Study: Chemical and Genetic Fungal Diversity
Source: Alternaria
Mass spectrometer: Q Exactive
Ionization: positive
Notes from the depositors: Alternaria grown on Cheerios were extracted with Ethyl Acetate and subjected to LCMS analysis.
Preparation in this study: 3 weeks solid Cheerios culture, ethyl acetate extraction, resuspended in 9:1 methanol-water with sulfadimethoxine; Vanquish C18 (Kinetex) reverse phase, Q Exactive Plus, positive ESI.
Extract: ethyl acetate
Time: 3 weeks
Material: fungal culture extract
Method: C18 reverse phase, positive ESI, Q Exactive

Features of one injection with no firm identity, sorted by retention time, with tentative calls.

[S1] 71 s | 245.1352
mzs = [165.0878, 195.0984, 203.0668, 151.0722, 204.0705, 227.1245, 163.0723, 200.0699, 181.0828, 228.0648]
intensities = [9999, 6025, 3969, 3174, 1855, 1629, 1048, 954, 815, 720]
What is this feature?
Neutral losses: H2O to 227.1245. Peaks explained: 195.0984 C7H11N6O+, 165.0878 C6H9N6+. Best ion formula, uncertain: C8H17N6O3+.

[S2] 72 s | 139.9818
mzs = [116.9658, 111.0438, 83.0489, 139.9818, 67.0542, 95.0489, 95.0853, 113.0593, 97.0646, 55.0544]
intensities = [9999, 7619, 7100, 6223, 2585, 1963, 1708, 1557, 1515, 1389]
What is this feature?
Not annotated.

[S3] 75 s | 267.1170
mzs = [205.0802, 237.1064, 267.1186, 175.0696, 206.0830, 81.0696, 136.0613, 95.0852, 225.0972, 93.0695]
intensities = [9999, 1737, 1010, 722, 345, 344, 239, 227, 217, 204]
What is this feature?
Neutral losses: CH2O to 237.1064. Ion C8H16N6NaO3+, likely [M+Na]+ of C8H16N6O3; structure open.
Candidates for C8H16N6O3 [M+Na]+, with the chance of each: COCN(COC)c1nc(N)nc(NCO)n1 0.47; COCNc1nc(NCO)nc(NCOC)n1 0.10; COCNc1nc(N)nc(N(CO)COC)n1 0.05; none of these 0.38
